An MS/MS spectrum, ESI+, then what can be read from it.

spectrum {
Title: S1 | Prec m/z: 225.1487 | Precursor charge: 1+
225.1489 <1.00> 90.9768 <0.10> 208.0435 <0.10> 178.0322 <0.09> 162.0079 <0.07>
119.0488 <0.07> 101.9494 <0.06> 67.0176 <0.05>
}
Tentative composition C13H21O3+. Retention time: 4.8 min.

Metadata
MS platform: Q Exactive
Treatment: iron added
Run type: standard
Title: Cheese culture extracts 20190516
